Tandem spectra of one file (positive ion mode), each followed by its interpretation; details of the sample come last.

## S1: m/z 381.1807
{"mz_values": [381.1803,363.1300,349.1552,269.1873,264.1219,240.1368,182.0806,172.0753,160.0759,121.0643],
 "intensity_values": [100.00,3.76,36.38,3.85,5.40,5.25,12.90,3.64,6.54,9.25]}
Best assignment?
Likely formula C22H24N2O4 ([M+H]+, ion C22H25N2O4+). Confidence 0.82. tR 11.1 min.
Peak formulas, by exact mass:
  121.0643 = C8H9O+
  160.0759 = C10H10NO+
  172.0753 = C11H10NO+
  182.0806 = C9H12NO3+
  264.1219 = C14H18NO4+
  349.1552 = C21H21N2O3+
  381.1803 = C22H25N2O4+ precursor
Structure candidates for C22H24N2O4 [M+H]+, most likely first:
  CC=C1CN2CCC34C(=Nc5c(OC)cccc53)OC=C(C(=O)OC)C1CC24 0.09
  CCC12C=CC(=O)N3CCC4(C(=Nc5cc(OC)ccc54)C(C(=O)OC)C1)C32 0.05
  not listed 0.86

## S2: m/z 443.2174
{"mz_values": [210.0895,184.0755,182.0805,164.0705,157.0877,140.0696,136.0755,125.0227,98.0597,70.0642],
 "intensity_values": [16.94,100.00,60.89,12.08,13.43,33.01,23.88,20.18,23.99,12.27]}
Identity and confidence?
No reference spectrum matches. No confident formula. By mass alone: 136.0755 C8H10NO+. tR 10.8 min.

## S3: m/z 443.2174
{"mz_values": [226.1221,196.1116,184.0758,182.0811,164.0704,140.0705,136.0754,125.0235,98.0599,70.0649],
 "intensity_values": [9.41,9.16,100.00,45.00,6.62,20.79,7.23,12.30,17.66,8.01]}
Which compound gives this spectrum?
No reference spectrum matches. Ranked ion formulas (unconfirmed): C24H31N2O6+ (94% of fragment height). The first would be C24H30N2O6 as [M+H]+. Under C24H31N2O6+: peaks explained: 226.1221 C15H16NO+, 196.1116 C14H14N+, 184.0758 C12H10NO+, 182.0811 C9H12NO3+, 164.0704 C9H10NO2+, 140.0705 C7H10NO2+, 136.0754 C8H10NO+, 125.0235 C6H5O3+, 98.0599 C5H8NO+, 70.0649 C4H8N+. tR 10.6 min.

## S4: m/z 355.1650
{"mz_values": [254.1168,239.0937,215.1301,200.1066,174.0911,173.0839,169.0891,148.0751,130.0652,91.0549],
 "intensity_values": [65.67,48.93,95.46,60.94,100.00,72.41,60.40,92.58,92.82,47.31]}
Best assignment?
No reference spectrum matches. Ranked ion formulas (unconfirmed): C20H23N2O4+ (84% of fragment height). The first would be C20H22N2O4 as [M+H]+. Under C20H23N2O4+: assigned ions: 254.1168 C16H16NO2+, 200.1066 C13H14NO+, 174.0911 C11H12NO+, 148.0751 C9H10NO+, 130.0652 C9H8N+, 91.0549 C7H7+. tR 10.6 min.

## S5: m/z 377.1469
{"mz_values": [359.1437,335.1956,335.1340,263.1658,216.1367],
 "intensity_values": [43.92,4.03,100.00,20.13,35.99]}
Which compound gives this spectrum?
Ion formula probably C20H22N2NaO4+. This ion alone may not settle the call. tR 10.6 min.

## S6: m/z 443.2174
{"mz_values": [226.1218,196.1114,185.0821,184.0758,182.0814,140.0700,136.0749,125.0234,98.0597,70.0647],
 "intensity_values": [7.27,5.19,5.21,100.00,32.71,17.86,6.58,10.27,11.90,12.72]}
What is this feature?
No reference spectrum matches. Ranked ion formulas (unconfirmed): C24H31N2O6+ (93% of fragment height). The first would be C24H30N2O6 as [M+H]+. Under C24H31N2O6+: main product ions: 226.1218 C15H16NO+, 196.1114 C14H14N+, 184.0758 C12H10NO+, 182.0814 C9H12NO3+, 140.0700 C7H10NO2+, 136.0749 C8H10NO+, 125.0234 C6H5O3+, 98.0597 C5H8NO+, 70.0647 C4H8N+. tR 10.6 min.

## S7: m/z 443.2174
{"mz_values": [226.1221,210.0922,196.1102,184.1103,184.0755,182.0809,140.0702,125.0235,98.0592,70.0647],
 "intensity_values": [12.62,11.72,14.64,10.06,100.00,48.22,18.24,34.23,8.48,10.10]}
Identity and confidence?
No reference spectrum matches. No confident formula. By mass alone: 125.0235 C6H5O3+, 70.0647 C4H8N+. tR 10.8 min.

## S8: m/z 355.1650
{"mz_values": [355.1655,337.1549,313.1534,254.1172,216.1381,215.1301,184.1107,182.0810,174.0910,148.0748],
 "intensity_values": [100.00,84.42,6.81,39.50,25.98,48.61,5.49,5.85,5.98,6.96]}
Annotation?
Tentatively Asperorydine H, CNc1cccc2c1C(=O)C1C3C(O)=C(C(C)=O)C(=O)N3C(C)(C)C1C2 (C20H22N2O4, [M+H]+). Confidence 0.65. tR 10.6 min.
Peak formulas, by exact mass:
  148.0748 = C9H10NO+
  174.0910 = C11H12NO+
  182.0810 = C9H12NO3+
  215.1301 = C14H17NO+•
  216.1381 = C14H18NO+
  254.1172 = C16H16NO2+
  313.1534 = C18H21N2O3+
  337.1549 = C20H21N2O3+
  355.1655 = C20H23N2O4+ precursor
Structure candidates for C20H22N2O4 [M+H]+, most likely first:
  Asperorydine H, CNc1cccc2c1C(=O)C1C3C(O)=C(C(C)=O)C(=O)N3C(C)(C)C1C2 0.65
  not listed 0.35

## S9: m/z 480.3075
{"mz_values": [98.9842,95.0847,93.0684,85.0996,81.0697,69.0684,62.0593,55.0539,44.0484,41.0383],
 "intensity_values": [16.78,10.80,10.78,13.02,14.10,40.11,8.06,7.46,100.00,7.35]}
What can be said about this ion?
Composition C23H47NO7P+; not identified further. tR 11.0 min.

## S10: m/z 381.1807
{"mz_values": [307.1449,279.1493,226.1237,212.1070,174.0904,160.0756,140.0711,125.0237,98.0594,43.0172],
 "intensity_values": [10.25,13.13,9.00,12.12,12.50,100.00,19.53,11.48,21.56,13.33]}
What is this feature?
Ion formula probably C22H25N2O4+. Confidence 0.74. tR 11.0 min.
Peak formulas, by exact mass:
  43.0172 = C2H3O+
  98.0594 = C5H8NO+
  125.0237 = C6H5O3+
  140.0711 = C7H10NO2+
  160.0756 = C10H10NO+
  174.0904 = C11H12NO+
  212.1070 = C14H14NO+
  279.1493 = C18H19N2O+
  307.1449 = C19H19N2O2+

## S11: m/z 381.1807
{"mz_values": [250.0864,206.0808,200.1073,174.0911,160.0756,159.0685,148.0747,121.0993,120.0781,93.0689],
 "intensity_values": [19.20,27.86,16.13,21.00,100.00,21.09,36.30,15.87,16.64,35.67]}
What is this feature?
Ion formula probably C22H25N2O4+. Confidence 0.67. tR 11.1 min.
Peak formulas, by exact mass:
  93.0689 = C7H9+
  148.0747 = C9H10NO+
  159.0685 = C10H9NO+•
  160.0756 = C10H10NO+
  174.0911 = C11H12NO+
  200.1073 = C13H14NO+
  206.0808 = C11H12NO3+
  250.0864 = C16H12NO2+

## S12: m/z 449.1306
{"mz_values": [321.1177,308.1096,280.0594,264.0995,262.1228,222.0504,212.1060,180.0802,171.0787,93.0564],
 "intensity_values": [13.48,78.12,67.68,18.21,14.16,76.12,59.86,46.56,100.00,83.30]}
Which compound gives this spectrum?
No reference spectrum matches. Ranked ion formulas (unconfirmed): C19H21N4O9+ (82% of fragment height). tR 10.8 min.

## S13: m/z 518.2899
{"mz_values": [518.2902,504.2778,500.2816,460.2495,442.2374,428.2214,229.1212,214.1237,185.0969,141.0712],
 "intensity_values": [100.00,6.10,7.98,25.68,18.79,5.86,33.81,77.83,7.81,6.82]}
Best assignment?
Composition C32H40NO5+; not identified further. A better scan would help confirm this. tR 11.1 min.

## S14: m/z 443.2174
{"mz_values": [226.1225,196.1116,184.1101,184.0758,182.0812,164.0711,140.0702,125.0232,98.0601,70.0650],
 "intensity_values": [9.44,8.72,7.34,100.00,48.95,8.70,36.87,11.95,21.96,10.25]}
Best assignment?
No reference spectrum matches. No confident formula. By mass alone: 125.0232 C6H5O3+, 98.0601 C5H8NO+, 70.0650 C4H8N+. tR 10.7 min.

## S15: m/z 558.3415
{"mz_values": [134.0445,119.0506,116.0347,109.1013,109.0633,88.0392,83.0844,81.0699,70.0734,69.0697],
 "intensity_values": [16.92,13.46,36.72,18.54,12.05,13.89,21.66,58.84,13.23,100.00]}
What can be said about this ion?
Ion formula probably C32H48NO7+. Confidence 0.80. tR 11.1 min.
Peak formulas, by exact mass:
  69.0697 = C5H9+
  81.0699 = C6H9+
  88.0392 = C3H6NO2+
  109.1013 = C8H13+
  116.0347 = C4H6NO3+
  134.0445 = C4H8NO4+

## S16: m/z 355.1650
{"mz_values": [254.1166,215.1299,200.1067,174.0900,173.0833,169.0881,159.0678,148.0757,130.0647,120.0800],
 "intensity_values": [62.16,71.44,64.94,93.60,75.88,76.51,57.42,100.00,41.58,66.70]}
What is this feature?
Tentatively Asperorydine H, CNc1cccc2c1C(=O)C1C3C(O)=C(C(C)=O)C(=O)N3C(C)(C)C1C2 (C20H22N2O4, [M+H]+). Confidence 0.55. tR 10.6 min.
Peak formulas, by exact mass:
  120.0800 = C8H10N+
  130.0647 = C9H8N+
  148.0757 = C9H10NO+
  159.0678 = C10H9NO+•
  169.0881 = C12H11N+•
  173.0833 = C11H11NO+•
  200.1067 = C13H14NO+
  215.1299 = C14H17NO+•
  254.1166 = C16H16NO2+
Structure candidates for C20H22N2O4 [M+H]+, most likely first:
  Asperorydine H, CNc1cccc2c1C(=O)C1C3C(O)=C(C(C)=O)C(=O)N3C(C)(C)C1C2 0.55
  not listed 0.45

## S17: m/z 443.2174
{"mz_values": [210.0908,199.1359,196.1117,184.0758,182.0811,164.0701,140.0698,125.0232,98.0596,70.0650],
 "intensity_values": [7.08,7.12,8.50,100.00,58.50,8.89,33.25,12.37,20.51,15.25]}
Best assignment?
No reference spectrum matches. Ranked ion formulas (unconfirmed): C24H31N2O6+ (94% of fragment height). The first would be C24H30N2O6 as [M+H]+. Under C24H31N2O6+: fragment formulas: 210.0908 C14H12NO+, 196.1117 C14H14N+, 184.0758 C12H10NO+, 182.0811 C9H12NO3+, 164.0701 C9H10NO2+, 140.0698 C7H10NO2+, 125.0232 C6H5O3+, 98.0596 C5H8NO+, 70.0650 C4H8N+. tR 10.7 min.

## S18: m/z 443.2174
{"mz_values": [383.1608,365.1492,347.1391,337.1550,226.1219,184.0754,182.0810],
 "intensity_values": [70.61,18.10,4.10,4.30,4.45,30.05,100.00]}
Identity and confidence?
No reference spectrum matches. Ranked ion formulas (unconfirmed): C24H31N2O6+ (92% of fragment height). The first would be C24H30N2O6 as [M+H]+. Under C24H31N2O6+: main product ions: 383.1608 C21H23N2O5+, 365.1492 C21H21N2O4+, 347.1391 C21H19N2O3+, 337.1550 C20H21N2O3+, 226.1219 C15H16NO+, 184.0754 C12H10NO+, 182.0810 C9H12NO3+. tR 10.6 min.

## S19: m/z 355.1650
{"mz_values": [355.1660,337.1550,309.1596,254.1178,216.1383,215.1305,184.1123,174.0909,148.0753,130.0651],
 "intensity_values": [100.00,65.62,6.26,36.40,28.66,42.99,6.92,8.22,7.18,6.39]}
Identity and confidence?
Tentatively Asperorydine H, CNc1cccc2c1C(=O)C1C3C(O)=C(C(C)=O)C(=O)N3C(C)(C)C1C2 (C20H22N2O4, [M+H]+). Confidence 0.66. tR 10.5 min.
Peak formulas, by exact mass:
  130.0651 = C9H8N+
  148.0753 = C9H10NO+
  174.0909 = C11H12NO+
  184.1123 = C13H14N+
  215.1305 = C14H17NO+•
  216.1383 = C14H18NO+
  254.1178 = C16H16NO2+
  309.1596 = C19H21N2O2+
  337.1550 = C20H21N2O3+
  355.1660 = C20H23N2O4+ precursor
Structure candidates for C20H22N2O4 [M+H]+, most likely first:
  Asperorydine H, CNc1cccc2c1C(=O)C1C3C(O)=C(C(C)=O)C(=O)N3C(C)(C)C1C2 0.66
  not listed 0.34

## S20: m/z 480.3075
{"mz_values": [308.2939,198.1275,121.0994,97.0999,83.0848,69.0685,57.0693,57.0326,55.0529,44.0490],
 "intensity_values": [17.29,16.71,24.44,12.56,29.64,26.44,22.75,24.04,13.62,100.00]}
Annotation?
A weak lead: LPE 18:1, C23H46NO7P, [M+H]+. A better scan would help confirm this. Confidence 0.67. tR 10.9 min.
Peak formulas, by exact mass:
  44.0490 = C2H6N+
  57.0326 = C3H5O+
  57.0693 = C4H9+
  83.0848 = C6H11+
  198.1275 = C14H16N+
  308.2939 = C20H38NO+

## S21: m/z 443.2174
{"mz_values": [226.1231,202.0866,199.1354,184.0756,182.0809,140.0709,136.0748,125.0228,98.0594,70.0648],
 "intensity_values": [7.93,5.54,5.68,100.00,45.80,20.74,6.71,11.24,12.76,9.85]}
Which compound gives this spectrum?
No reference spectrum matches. Ranked ion formulas (unconfirmed): C24H31N2O6+ (100% of fragment height). The first would be C24H30N2O6 as [M+H]+. Under C24H31N2O6+: main product ions: 226.1231 C15H16NO+, 202.0866 C12H12NO2+, 184.0756 C12H10NO+, 182.0809 C9H12NO3+, 140.0709 C7H10NO2+, 136.0748 C8H10NO+, 125.0228 C6H5O3+, 98.0594 C5H8NO+, 70.0648 C4H8N+. tR 10.6 min.

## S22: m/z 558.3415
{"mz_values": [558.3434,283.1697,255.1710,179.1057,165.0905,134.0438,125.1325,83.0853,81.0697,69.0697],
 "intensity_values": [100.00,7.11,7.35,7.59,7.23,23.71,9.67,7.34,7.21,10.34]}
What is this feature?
Ion formula probably C32H48NO7+. Confidence 0.56. tR 11.1 min.
Peak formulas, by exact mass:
  69.0697 = C5H9+
  81.0697 = C6H9+
  83.0853 = C6H11+
  125.1325 = C9H17+
  134.0438 = C4H8NO4+
  165.0905 = C10H13O2+
  179.1057 = C11H15O2+
  283.1697 = C19H23O2+
  558.3434 = C32H48NO7+ precursor

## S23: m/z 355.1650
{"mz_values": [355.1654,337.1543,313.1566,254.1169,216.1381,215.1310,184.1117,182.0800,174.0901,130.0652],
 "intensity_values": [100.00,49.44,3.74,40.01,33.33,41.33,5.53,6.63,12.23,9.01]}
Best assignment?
Tentatively Asperorydine H, CNc1cccc2c1C(=O)C1C3C(O)=C(C(C)=O)C(=O)N3C(C)(C)C1C2 (C20H22N2O4, [M+H]+). Confidence 0.64. tR 10.6 min.
Peak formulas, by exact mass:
  130.0652 = C9H8N+
  182.0800 = C9H12NO3+
  184.1117 = C13H14N+
  215.1310 = C14H17NO+•
  216.1381 = C14H18NO+
  254.1169 = C16H16NO2+
  337.1543 = C20H21N2O3+
  355.1654 = C20H23N2O4+ precursor
Structure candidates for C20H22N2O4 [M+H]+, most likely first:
  Asperorydine H, CNc1cccc2c1C(=O)C1C3C(O)=C(C(C)=O)C(=O)N3C(C)(C)C1C2 0.64
  not listed 0.36

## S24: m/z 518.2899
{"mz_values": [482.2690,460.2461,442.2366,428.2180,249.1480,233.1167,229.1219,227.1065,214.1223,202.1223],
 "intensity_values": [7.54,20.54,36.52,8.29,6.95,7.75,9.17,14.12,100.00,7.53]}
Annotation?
Likely formula C32H39NO5 ([M+H]+, ion C32H40NO5+). Class: Naphthopyrans. Confidence 0.81. tR 11.1 min.
Peak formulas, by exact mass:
  202.1223 = C13H16NO+
  214.1223 = C14H16NO+
  227.1065 = C15H15O2+
  229.1219 = C15H17O2+
  233.1167 = C14H17O3+
  249.1480 = C15H21O3+
  442.2366 = C29H32NO3+
  460.2461 = C29H34NO4+
  482.2690 = C32H36NO3+

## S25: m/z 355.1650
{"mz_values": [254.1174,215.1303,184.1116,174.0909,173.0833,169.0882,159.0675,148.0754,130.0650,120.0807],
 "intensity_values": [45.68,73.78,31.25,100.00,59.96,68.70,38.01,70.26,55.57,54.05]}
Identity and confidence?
Tentatively Asperorydine H, CNc1cccc2c1C(=O)C1C3C(O)=C(C(C)=O)C(=O)N3C(C)(C)C1C2 (C20H22N2O4, [M+H]+). Confidence 0.55. tR 10.6 min.
Peak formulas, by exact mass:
  120.0807 = C8H10N+
  130.0650 = C9H8N+
  148.0754 = C9H10NO+
  159.0675 = C10H9NO+•
  169.0882 = C12H11N+•
  173.0833 = C11H11NO+•
  174.0909 = C11H12NO+
  184.1116 = C13H14N+
  215.1303 = C14H17NO+•
  254.1174 = C16H16NO2+
Structure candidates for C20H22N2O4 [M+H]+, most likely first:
  Asperorydine H, CNc1cccc2c1C(=O)C1C3C(O)=C(C(C)=O)C(=O)N3C(C)(C)C1C2 0.55
  not listed 0.45

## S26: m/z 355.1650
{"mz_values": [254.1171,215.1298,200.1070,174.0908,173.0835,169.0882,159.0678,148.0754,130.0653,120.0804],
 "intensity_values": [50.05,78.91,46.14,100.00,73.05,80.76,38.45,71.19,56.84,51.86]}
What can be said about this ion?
Tentatively Asperorydine H, CNc1cccc2c1C(=O)C1C3C(O)=C(C(C)=O)C(=O)N3C(C)(C)C1C2 (C20H22N2O4, [M+H]+). Confidence 0.56. tR 10.5 min.
Peak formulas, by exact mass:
  120.0804 = C8H10N+
  130.0653 = C9H8N+
  148.0754 = C9H10NO+
  159.0678 = C10H9NO+•
  169.0882 = C12H11N+•
  173.0835 = C11H11NO+•
  174.0908 = C11H12NO+
  200.1070 = C13H14NO+
  215.1298 = C14H17NO+•
  254.1171 = C16H16NO2+
Structure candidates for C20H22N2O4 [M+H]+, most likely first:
  Asperorydine H, CNc1cccc2c1C(=O)C1C3C(O)=C(C(C)=O)C(=O)N3C(C)(C)C1C2 0.56
  not listed 0.44

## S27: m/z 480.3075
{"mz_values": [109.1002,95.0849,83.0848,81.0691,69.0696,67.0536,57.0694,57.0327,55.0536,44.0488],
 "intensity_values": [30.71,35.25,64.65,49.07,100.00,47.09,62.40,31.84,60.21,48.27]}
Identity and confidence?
Likely the lipid LPE 18:1 (C23H46NO7P, [M+H]+). Confidence 0.85. tR 10.7 min.
Peak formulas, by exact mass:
  44.0488 = C2H6N+
  55.0536 = C4H7+
  57.0327 = C3H5O+
  57.0694 = C4H9+
  67.0536 = C5H7+
  69.0696 = C5H9+
  81.0691 = C6H9+
  83.0848 = C6H11+
  95.0849 = C7H11+
  109.1002 = C8H13+

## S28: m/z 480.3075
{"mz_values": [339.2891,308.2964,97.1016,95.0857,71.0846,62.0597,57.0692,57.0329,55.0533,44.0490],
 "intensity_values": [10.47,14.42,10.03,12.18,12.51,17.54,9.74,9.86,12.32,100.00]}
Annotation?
A weak lead: LPE 18:1, C23H46NO7P, [M+H]+. Confidence 0.60. tR 10.9 min.
Peak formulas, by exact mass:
  44.0490 = C2H6N+
  55.0533 = C4H7+
  57.0329 = C3H5O+
  57.0692 = C4H9+
  62.0597 = C2H8NO+
  71.0846 = C5H11+
  95.0857 = C7H11+
  97.1016 = C7H13+
  339.2891 = C21H39O3+

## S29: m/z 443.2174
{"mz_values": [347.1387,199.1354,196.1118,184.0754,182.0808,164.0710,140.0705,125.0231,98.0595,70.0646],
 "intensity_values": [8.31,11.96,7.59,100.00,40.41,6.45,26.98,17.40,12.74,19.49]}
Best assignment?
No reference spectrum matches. No confident formula. By mass alone: 140.0705 C7H10NO2+, 125.0231 C6H5O3+, 70.0646 C4H8N+. tR 10.8 min.

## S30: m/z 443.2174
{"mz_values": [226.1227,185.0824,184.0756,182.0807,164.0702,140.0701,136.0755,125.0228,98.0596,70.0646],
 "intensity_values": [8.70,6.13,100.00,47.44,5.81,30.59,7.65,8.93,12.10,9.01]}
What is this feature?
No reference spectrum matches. Ranked ion formulas (unconfirmed): C24H31N2O6+ (97% of fragment height). The first would be C24H30N2O6 as [M+H]+. Under C24H31N2O6+: main product ions: 226.1227 C15H16NO+, 184.0756 C12H10NO+, 182.0807 C9H12NO3+, 164.0702 C9H10NO2+, 140.0701 C7H10NO2+, 136.0755 C8H10NO+, 125.0228 C6H5O3+, 98.0596 C5H8NO+, 70.0646 C4H8N+. tR 10.7 min.

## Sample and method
Organism: Aspergillus section Flavi
Acquired on: Agilent Quadrupole Time-of-Flight LC/MS
Study design: Twenty-eight Aspergillus section Flavi species, one representative strain each, were grown on CYA agar and extracted to compare their secondary metabolite profiles. LC-MS/MS with molecular networking and in-house dereplication was used to map chemodiversity against taxonomy.
Material: agar culture plugs
Time: 7 days
Extract: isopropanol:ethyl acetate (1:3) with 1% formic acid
Medium: Czapek yeast agar (CYA)
Dataset: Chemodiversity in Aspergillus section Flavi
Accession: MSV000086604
